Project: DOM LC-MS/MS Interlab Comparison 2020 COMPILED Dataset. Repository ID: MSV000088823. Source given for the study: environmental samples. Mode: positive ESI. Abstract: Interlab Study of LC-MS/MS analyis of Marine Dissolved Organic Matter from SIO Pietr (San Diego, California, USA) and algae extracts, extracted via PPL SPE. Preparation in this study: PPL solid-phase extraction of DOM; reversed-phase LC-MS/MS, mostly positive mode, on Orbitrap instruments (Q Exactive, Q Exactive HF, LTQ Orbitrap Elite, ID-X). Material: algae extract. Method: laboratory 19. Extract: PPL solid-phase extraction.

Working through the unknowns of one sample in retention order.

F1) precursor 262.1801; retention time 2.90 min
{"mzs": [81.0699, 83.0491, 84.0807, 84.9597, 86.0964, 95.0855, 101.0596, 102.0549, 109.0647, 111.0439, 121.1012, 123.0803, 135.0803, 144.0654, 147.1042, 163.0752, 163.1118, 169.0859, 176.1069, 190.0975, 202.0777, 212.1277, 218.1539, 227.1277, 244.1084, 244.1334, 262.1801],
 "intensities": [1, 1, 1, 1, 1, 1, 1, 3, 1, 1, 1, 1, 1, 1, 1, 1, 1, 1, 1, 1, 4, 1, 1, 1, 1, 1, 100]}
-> Ion formula probably C16H24NO2+. A better scan would help confirm this.
Annotated peaks: 262.1801 C16H24NO2+ (precursor) | 218.1539 C14H20NO+ (loss of C2H4O) | 176.1069 C11H14NO+ (loss of C5H10O) | 163.1118 C11H15O+ (loss of C5H9NO) | 163.0752 C10H11O2+ (loss of C6H13N) | 147.1042 C10H13N+• | 135.0803 C9H11O+ | 111.0439 C6H7O2+ | 109.0647 C7H9O+ | 102.0549 C4H8NO2+ | 101.0596 C5H9O2+ | 95.0855 C7H11+ | 86.0964 C5H12N+ | 84.0807 C5H10N+ | 83.0491 C5H7O+ | 81.0699 C6H9+

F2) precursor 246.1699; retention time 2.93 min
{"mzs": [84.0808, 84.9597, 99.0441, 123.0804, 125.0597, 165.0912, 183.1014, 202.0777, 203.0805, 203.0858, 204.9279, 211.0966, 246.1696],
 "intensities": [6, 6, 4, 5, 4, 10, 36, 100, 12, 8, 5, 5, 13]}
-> Composition C12H24NO4+; not identified further. A better scan would help confirm this.

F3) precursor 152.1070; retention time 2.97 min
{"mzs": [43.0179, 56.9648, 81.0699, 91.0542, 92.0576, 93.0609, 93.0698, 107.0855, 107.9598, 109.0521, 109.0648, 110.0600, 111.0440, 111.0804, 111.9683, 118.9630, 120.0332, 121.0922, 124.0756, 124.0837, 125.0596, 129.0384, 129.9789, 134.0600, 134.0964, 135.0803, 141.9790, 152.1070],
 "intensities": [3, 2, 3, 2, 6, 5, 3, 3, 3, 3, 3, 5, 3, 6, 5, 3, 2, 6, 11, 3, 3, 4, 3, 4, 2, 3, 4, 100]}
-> Composition C9H14NO+; not identified further.

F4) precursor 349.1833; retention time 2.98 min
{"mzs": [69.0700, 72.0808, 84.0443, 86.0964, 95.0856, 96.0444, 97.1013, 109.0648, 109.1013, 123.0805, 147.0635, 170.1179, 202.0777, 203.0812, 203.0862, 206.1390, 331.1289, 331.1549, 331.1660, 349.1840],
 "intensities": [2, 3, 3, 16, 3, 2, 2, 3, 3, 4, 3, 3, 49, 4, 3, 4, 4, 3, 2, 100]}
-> By mass alone: 170.1179 C9H16NO2+, 109.1013 C8H13+, 109.0648 C7H9O+, 95.0856 C7H11+, 86.0964 C5H12N+, 84.0443 C4H6NO+, 72.0808 C4H10N+. Commonly read as 86.0964 (leucine or isoleucine immonium), though other structures fit.

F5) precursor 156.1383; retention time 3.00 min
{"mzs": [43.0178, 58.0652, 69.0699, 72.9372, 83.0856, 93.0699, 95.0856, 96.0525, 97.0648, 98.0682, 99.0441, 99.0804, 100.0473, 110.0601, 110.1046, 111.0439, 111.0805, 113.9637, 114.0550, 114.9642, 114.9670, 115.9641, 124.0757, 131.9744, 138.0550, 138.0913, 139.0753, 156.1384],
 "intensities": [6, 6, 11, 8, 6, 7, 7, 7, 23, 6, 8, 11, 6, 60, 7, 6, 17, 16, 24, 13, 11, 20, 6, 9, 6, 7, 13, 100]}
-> Ion formula probably C9H18NO+.

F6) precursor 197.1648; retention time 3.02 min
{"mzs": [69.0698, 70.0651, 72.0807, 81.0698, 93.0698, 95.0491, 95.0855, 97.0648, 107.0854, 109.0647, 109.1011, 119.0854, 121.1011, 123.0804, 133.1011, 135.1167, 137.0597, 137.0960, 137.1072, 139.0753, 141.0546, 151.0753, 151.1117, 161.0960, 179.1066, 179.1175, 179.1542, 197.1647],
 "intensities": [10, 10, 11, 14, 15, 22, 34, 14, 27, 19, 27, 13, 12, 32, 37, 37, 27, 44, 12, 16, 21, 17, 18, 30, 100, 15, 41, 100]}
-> Ion formula probably C11H21N2O+.
Annotated peaks: 197.1647 C11H21N2O+ (precursor) | 179.1542 C11H19N2+ (loss of H2O) | 151.1117 C10H15O+ (loss of CH6N2) | 135.1167 C10H15+ (loss of CH6N2O) | 133.1011 C10H13+ (loss of CH8N2O) | 119.0854 C9H11+ (loss of C2H10N2O) | 109.1011 C8H13+ (loss of C3H8N2O) | 109.0647 C7H9O+ (loss of C4H12N2) | 107.0854 C8H11+ (loss of C3H10N2O) | 97.0648 C6H9O+ | 95.0855 C7H11+ | 95.0491 C6H7O+ | 93.0698 C7H9+ | 81.0698 C6H9+ | 72.0807 C4H10N+ | 70.0651 C4H8N+ | 69.0698 C5H9+

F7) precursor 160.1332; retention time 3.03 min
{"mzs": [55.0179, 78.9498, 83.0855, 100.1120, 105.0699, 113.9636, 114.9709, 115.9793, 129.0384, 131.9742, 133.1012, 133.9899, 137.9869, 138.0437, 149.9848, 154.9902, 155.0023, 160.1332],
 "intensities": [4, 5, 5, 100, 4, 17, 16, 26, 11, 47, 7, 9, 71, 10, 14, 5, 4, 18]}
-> Composition C8H18NO2+; not identified further. Some main peaks are unassigned, so the spectrum may be mixed.

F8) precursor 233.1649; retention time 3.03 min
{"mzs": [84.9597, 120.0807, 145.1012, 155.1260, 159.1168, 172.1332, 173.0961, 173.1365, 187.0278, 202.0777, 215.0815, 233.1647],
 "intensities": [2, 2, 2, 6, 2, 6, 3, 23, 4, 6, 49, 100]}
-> Ion formula probably C14H21N2O+. The call may need more than this one scan.

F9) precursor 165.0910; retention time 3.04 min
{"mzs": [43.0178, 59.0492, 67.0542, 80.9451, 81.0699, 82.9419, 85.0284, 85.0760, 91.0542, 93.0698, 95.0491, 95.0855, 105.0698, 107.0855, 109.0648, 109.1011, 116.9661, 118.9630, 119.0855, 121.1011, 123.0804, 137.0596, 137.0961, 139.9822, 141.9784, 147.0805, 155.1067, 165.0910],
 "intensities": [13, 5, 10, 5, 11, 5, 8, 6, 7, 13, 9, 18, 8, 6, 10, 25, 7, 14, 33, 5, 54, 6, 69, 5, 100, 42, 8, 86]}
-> Composition C10H13O2+; not identified further.
Annotated peaks: 165.0910 C10H13O2+ (precursor) | 147.0805 C10H11O+ (loss of H2O) | 137.0596 C8H9O2+ (loss of C2H4) | 119.0855 C9H11+ (loss of CH2O2) | 109.1011 C8H13+ (loss of C2O2) | 109.0648 C7H9O+ (loss of C3H4O) | 107.0855 C8H11+ (loss of C2H2O2) | 105.0698 C8H9+ (loss of C2H4O2) | 95.0855 C7H11+ (loss of C3H2O2) | 95.0491 C6H7O+ (loss of C4H6O) | 93.0698 C7H9+ (loss of C3H4O2) | 91.0542 C7H7+ (loss of C3H6O2) | 85.0284 C4H5O2+ (loss of C6H8) | 81.0699 C6H9+ (loss of C4H4O2) | 67.0542 C5H7+ (loss of C5H6O2) | 59.0492 C3H7O+ | 43.0178 C2H3O+

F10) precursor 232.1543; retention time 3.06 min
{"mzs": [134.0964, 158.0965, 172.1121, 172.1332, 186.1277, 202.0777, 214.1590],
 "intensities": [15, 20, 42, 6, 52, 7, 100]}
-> Composition C11H22NO4+; not identified further. A better scan would help confirm this.

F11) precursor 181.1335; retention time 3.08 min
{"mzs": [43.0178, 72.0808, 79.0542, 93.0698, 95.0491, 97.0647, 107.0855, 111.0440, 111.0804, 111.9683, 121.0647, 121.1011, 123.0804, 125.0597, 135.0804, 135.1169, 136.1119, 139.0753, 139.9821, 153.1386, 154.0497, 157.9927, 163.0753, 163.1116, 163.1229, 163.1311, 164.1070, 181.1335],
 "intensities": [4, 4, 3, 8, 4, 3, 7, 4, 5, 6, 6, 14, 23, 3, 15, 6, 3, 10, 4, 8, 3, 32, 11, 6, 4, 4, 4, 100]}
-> Ion formula probably C10H17N2O+.
Annotated peaks: 181.1335 C10H17N2O+ (precursor) | 164.1070 C10H14NO+ (loss of NH3) | 163.1229 C10H15N2+ (loss of H2O) | 153.1386 C9H17N2+ (loss of CO) | 136.1119 C9H14N+ (loss of CH3NO) | 135.0804 C9H11O+ (loss of CH6N2) | 121.0647 C8H9O+ (loss of C2H8N2) | 111.0804 C7H11O+ (loss of C3H6N2) | 107.0855 C8H11+ (loss of C2H6N2O) | 97.0647 C6H9O+ (loss of C4H8N2) | 95.0491 C6H7O+ (loss of C4H10N2) | 93.0698 C7H9+ (loss of C3H8N2O) | 79.0542 C6H7+ | 72.0808 C4H10N+ | 43.0178 C2H3O+

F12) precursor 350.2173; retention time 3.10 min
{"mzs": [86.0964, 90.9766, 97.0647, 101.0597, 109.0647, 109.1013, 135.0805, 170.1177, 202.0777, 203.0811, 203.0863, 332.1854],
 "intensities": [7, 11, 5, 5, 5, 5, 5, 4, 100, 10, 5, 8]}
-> By mass alone: 101.0597 C5H9O2+, 97.0647 C6H9O+, 86.0964 C5H12N+.

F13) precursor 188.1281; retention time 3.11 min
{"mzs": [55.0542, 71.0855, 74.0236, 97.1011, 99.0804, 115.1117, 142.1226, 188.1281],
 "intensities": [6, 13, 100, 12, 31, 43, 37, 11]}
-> [M+H]+ of C9H17NO3; best candidate, uncertain: 2-amino-4-oxononanoic acid, CCCCCC(=O)CC(N)C(=O)O. Class: Carboxylic acids and derivatives.
Annotated peaks: 188.1281 C9H18NO3+ (precursor) | 142.1226 C8H16NO+ (loss of CH2O2) | 115.1117 C7H15O+ (loss of C2H3NO2) | 99.0804 C6H11O+ (loss of C3H7NO2) | 97.1011 C7H13+ (loss of C2H5NO3) | 74.0236 C2H4NO2+ | 71.0855 C5H11+ | 55.0542 C4H7+
Possible structures for C9H17NO3 [M+H]+ (probability): 70% 2-amino-4-oxononanoic acid, CCCCCC(=O)CC(N)C(=O)O | 30% not listed

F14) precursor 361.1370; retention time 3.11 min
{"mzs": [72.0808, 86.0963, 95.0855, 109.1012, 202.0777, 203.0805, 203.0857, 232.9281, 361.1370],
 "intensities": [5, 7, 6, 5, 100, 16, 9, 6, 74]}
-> Ion formula probably C16H22N2NaO6+. This ion alone may not settle the call. Some main peaks are unassigned, so the spectrum may be mixed.

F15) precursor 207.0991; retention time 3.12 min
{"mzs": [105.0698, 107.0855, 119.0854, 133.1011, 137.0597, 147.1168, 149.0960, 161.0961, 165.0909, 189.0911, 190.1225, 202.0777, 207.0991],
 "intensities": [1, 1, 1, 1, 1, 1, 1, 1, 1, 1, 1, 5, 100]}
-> Composition C10H16NaO3+; not identified further. This ion alone may not settle the call.

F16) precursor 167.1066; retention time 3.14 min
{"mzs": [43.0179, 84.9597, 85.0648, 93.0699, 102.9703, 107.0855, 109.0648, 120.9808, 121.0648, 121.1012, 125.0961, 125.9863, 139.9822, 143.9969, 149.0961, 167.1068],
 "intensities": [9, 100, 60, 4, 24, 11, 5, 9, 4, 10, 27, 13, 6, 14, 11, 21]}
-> Composition C10H15O2+; not identified further. This ion alone may not settle the call.

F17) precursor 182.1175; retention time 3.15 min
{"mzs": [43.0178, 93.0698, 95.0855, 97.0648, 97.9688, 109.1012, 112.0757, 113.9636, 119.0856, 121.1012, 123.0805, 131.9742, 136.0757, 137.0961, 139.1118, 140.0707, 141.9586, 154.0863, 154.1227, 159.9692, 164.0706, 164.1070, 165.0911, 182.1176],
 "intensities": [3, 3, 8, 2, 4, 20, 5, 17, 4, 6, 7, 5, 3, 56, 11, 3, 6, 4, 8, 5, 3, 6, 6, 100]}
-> Ion C10H16NO2+, likely [M+H]+ of C10H15NO2; structure open.
Annotated peaks: 182.1176 C10H16NO2+ (precursor) | 165.0911 C10H13O2+ (loss of NH3) | 164.1070 C10H14NO+ (loss of H2O) | 154.1227 C9H16NO+ (loss of CO) | 154.0863 C8H12NO2+ (loss of C2H4) | 140.0707 C7H10NO2+ (loss of C3H6) | 139.1118 C9H15O+ (loss of HNCO) | 136.0757 C8H10NO+ (loss of C2H6O) | 119.0856 C9H11+ (loss of CH5NO2) | 112.0757 C6H10NO+ (loss of C4H6O) | 109.1012 C8H13+ (loss of C2H3NO2) | 97.0648 C6H9O+ (loss of C4H7NO) | 95.0855 C7H11+ (loss of C3H5NO2) | 93.0698 C7H9+ (loss of C3H7NO2) | 43.0178 C2H3O+

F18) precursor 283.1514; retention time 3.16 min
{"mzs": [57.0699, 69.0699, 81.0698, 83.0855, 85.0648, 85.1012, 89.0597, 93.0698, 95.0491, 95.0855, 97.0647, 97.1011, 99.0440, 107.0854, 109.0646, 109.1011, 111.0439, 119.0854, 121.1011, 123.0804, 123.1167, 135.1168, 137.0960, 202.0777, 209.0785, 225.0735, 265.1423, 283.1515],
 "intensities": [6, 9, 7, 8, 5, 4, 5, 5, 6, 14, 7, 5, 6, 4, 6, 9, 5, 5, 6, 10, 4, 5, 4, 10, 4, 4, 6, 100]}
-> Ion formula probably C13H24NaO5+. The call may need more than this one scan.
Annotated peaks: 283.1515 C13H24NaO5+ (precursor) | 225.0735 C9H14NaO5+ (loss of C4H10) | 209.0785 C9H14NaO4+ (loss of C4H10O) | 135.1168 C10H15+ | 119.0854 C9H11+ | 111.0439 C6H7O2+ | 109.1011 C8H13+ | 109.0646 C7H9O+ | 107.0854 C8H11+ | 99.0440 C5H7O2+ | 97.1011 C7H13+ | 97.0647 C6H9O+ | 95.0855 C7H11+ | 95.0491 C6H7O+ | 93.0698 C7H9+ | 89.0597 C4H9O2+ | 85.1012 C6H13+ | 85.0648 C5H9O+ | 83.0855 C6H11+ | 81.0698 C6H9+ | 69.0699 C5H9+ | 57.0699 C4H9+

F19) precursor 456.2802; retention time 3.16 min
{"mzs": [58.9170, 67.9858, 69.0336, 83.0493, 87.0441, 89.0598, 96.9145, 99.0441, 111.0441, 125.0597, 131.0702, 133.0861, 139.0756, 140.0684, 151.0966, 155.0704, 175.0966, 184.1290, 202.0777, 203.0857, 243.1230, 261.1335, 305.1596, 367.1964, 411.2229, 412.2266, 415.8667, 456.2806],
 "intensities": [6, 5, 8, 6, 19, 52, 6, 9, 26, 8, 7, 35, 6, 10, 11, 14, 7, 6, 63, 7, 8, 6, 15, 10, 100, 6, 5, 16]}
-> Ion formula probably C20H42NO10+. This ion alone may not settle the call.
Annotated peaks: 456.2806 C20H42NO10+ (precursor) | 411.2229 C18H35O10+ (loss of C2H7N) | 367.1964 C16H31O9+ (loss of C4H11NO) | 243.1230 C12H19O5+ | 203.0857 C16H11+ | 175.0966 C8H15O4+ | 155.0704 C8H11O3+ | 151.0966 C6H15O4+ | 139.0756 C8H11O2+ | 133.0861 C6H13O3+ | 131.0702 C6H11O3+ | 125.0597 C7H9O2+ | 111.0441 C6H7O2+ | 99.0441 C5H7O2+ | 89.0598 C4H9O2+ | 87.0441 C4H7O2+ | 83.0493 C5H7O+ | 69.0336 C4H5O+
